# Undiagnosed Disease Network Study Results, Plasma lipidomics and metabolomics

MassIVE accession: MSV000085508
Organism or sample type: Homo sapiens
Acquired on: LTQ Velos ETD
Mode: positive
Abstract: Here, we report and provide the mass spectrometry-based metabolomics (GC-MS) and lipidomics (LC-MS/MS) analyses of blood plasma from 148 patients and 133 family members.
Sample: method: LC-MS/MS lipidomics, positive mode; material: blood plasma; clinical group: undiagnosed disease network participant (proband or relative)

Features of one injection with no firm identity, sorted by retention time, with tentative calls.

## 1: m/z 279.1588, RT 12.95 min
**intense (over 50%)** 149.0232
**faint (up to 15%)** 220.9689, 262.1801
C16H23O4+; most likely C16H22O4 as [M+H]+. No structure assigned. (p = 0.77).
Peak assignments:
149.0232: C8H5O3+
Chance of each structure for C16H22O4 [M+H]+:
Dibutyl phthalate, CCCCOC(=O)c1ccccc1C(=O)OCCCC, p=0.27
Diisobutyl phthalate, CC(C)COC(=O)c1ccccc1C(=O)OCC(C)C, p=0.07
Octyl hydrogen phthalate, CCCCCCCCOC(=O)c1ccccc1C(=O)O, p=0.06
not listed, p=0.60

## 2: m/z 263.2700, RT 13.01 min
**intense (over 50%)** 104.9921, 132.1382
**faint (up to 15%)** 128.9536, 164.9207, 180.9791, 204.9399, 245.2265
Ion formula probably C14H35N2O2+. This scan alone may not settle the call. Some main peaks are unassigned, so the spectrum may be mixed.

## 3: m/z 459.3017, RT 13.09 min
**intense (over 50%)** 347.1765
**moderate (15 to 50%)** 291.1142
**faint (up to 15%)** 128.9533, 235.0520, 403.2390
Ion formula probably C28H44O3P+. (p = 0.78).
Peak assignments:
291.1142: C16H20O3P+
347.1765: C20H28O3P+
403.2390: C24H36O3P+ (loss of C4H8)
Chance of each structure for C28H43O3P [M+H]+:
bis(2,4-ditert-butylphenyl) hydrogen phosphite, CC(C)(C)c1ccc(OP(O)Oc2ccc(C(C)(C)C)cc2C(C)(C)C)c(C(C)(C)C)c1, p=0.45
not listed, p=0.55

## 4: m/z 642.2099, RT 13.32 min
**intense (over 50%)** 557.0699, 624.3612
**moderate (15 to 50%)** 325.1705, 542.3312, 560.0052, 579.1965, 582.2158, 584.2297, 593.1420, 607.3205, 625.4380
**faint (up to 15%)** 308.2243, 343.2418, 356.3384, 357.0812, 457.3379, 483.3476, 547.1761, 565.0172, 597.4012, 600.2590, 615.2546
Likely siloxane background ion. This scan alone may not settle the call. (p = 0.93)

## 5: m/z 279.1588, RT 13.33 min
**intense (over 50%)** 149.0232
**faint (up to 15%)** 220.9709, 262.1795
C16H23O4+; most likely C16H22O4 as [M+H]+. No structure assigned. (p = 0.96).
Peak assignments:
149.0232: C8H5O3+
Chance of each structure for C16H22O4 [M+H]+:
Dibutyl phthalate, CCCCOC(=O)c1ccccc1C(=O)OCCCC, p=0.30
Diisobutyl phthalate, CC(C)COC(=O)c1ccccc1C(=O)OCC(C)C, p=0.11
MEHP, CCCCC(CC)COC(=O)c1ccccc1C(=O)O, p=0.08
Octyl hydrogen phthalate, CCCCCCCCOC(=O)c1ccccc1C(=O)O, p=0.05
not listed, p=0.46

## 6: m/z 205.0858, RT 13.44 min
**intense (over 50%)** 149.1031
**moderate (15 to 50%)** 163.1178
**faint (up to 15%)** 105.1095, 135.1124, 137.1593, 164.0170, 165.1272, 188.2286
Ion formula probably C12H13O3+. This scan alone may not settle the call. Some main peaks are unassigned, so the spectrum may be mixed.

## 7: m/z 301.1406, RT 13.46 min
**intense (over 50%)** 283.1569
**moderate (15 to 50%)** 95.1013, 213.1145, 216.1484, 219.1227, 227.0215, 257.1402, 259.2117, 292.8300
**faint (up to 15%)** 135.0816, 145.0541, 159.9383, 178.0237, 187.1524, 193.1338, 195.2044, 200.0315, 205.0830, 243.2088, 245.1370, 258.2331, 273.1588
Ion formula C16H22NaO4+; adduct and structure open. Another ion of the same compound would help confirm this. Some main peaks are unassigned, so the spectrum may be mixed.

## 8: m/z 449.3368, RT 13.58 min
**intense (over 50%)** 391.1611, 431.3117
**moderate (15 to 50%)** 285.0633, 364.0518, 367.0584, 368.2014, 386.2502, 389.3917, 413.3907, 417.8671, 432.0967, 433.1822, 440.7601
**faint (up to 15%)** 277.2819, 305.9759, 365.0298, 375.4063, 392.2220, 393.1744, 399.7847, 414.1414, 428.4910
Ion formula probably C26H45N2O4+. This scan alone may not settle the call. Some main peaks are unassigned, so the spectrum may be mixed.

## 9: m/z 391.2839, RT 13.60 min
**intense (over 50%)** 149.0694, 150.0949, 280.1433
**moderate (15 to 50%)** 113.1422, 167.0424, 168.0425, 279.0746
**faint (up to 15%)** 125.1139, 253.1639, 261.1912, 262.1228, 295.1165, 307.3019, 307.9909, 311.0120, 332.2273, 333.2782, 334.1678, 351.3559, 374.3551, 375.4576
Ion formula probably C24H39O4+. This scan alone may not settle the call. Some main peaks are unassigned, so the spectrum may be mixed.

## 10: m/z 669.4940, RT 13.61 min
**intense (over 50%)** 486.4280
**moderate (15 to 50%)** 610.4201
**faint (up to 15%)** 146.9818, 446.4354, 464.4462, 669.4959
Tentatively the lipid SM 30:1;O2 (C35H71N2O6P, [M+Na]+). (p = 0.54).
Peak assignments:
146.9818: C2H5NaO4P+
610.4201: C32H62NNaO6P+ (loss of C3H9N)
669.4959: C35H71N2NaO6P+ precursor

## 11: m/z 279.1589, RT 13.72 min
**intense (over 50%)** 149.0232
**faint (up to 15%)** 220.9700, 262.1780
C16H23O4+; most likely C16H22O4 as [M+H]+. No structure assigned. Class: Benzene and substituted derivatives. (p = 0.97).
Peak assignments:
149.0232: C8H5O3+
Chance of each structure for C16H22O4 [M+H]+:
Dibutyl phthalate, CCCCOC(=O)c1ccccc1C(=O)OCCCC, p=0.30
Diisobutyl phthalate, CC(C)COC(=O)c1ccccc1C(=O)OCC(C)C, p=0.11
MEHP, CCCCC(CC)COC(=O)c1ccccc1C(=O)O, p=0.07
Octyl hydrogen phthalate, CCCCCCCCOC(=O)c1ccccc1C(=O)O, p=0.05
not listed, p=0.47

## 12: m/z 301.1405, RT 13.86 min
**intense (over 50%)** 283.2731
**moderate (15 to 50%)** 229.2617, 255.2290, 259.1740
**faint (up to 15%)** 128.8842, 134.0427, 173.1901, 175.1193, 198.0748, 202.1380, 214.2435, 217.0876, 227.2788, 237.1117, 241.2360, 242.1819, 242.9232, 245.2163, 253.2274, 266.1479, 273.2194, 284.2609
Ion formula C16H22NaO4+; adduct and structure open. Another ion of the same compound would help confirm this. Some main peaks are unassigned, so the spectrum may be mixed.

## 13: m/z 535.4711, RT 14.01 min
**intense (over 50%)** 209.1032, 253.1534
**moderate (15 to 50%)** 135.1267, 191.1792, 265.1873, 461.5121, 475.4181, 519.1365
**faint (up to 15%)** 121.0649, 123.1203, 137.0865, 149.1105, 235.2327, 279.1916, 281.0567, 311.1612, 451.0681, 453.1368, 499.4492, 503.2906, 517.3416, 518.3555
Ion formula C34H63O4+; adduct and structure open. This scan alone may not settle the call. Some main peaks are unassigned, so the spectrum may be mixed.

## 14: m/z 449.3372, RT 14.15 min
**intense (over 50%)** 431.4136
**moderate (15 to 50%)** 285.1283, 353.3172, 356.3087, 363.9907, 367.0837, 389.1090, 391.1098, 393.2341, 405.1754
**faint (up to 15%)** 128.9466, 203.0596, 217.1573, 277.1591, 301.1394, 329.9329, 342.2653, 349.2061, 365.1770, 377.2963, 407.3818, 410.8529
Ion formula probably C26H45N2O4+. This scan alone may not settle the call. Some main peaks are unassigned, so the spectrum may be mixed.

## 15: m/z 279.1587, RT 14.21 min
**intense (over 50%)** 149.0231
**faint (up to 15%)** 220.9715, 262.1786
C16H23O4+; most likely C16H22O4 as [M+H]+. No structure assigned. Class: Benzene and substituted derivatives. This scan alone may not settle the call. (p = 0.89).
Peak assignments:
149.0231: C8H5O3+
Chance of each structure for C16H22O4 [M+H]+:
Dibutyl phthalate, CCCCOC(=O)c1ccccc1C(=O)OCCCC, p=0.30
Diisobutyl phthalate, CC(C)COC(=O)c1ccccc1C(=O)OCC(C)C, p=0.06
Octyl hydrogen phthalate, CCCCCCCCOC(=O)c1ccccc1C(=O)O, p=0.05
not listed, p=0.59

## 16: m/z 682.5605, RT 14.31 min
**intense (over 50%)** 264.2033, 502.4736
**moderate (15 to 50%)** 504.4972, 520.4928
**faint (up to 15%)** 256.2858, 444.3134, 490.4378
Ion formula C40H76NO7+; adduct and structure open. This scan alone may not settle the call.

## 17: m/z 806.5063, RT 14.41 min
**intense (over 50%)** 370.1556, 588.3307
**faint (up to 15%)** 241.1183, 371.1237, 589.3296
C48H69N3NaO6+; most likely C48H69N3O6 as [M+Na]+. No structure assigned. Class: Benzene and substituted derivatives. This scan alone may not settle the call. (p = 0.75).
Peak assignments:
241.1183: C11H17N2O4+
589.3296: C38H46NaO4+
Chance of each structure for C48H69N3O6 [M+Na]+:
Irganox 3114, CC(C)(C)c1cc(Cn2c(=O)n(Cc3cc(C(C)(C)C)c(O)c(C(C)(C)C)c3)c(=O)n(Cc3cc(C(C)(C)C)c(O)c(C(C)(C)C)c3)c2=O)cc(C(C)(C)C)c1O, p=0.30
not listed, p=0.70

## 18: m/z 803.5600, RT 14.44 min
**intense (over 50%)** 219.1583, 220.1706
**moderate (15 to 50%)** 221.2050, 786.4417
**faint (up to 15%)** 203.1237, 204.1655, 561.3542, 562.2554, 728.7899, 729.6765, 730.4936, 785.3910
Ion formula probably C48H73N4O6+. What was isolated is the M+2 isotope of that ion.

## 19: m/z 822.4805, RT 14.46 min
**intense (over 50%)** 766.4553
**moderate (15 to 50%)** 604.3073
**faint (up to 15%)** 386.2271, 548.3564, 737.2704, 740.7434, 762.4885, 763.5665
Tentatively Irganox 3114, CC(C)(C)c1cc(Cn2c(=O)n(Cc3cc(C(C)(C)C)c(O)c(C(C)(C)C)c3)c(=O)n(Cc3cc(C(C)(C)C)c(O)c(C(C)(C)C)c3)c2=O)cc(C(C)(C)C)c1O or a related isomer (C48H69N3O6, [M+K]+). Another ion of the same compound would help confirm this. (p = 0.51).
Peak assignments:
386.2271: C18H32N3O6+
604.3073: C37H45KN2O3+•
766.4553: C45H65KN3O5+ (loss of C3H4O)

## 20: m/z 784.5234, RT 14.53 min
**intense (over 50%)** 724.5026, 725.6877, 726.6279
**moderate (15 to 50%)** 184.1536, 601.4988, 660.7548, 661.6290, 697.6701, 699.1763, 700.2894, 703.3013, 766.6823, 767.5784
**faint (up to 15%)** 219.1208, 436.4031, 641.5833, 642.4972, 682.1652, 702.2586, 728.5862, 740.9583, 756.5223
Ion formula probably C46H75NO7P+. This scan alone may not settle the call. Some main peaks are unassigned, so the spectrum may be mixed.

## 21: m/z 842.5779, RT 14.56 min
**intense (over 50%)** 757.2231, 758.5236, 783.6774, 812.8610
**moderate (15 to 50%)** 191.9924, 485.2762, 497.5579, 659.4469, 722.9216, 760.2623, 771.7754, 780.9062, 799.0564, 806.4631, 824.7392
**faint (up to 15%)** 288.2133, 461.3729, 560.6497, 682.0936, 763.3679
Ion formula probably C50H76N5O6+. Another ion of the same compound would help confirm this.

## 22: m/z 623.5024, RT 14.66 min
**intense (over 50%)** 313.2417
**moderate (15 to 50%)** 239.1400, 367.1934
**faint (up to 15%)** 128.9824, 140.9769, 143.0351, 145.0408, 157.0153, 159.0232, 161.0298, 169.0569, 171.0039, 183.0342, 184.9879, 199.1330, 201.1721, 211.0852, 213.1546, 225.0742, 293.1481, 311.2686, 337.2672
Ion formula C41H67O4+; adduct and structure open. This scan alone may not settle the call. Some main peaks are unassigned, so the spectrum may be mixed.
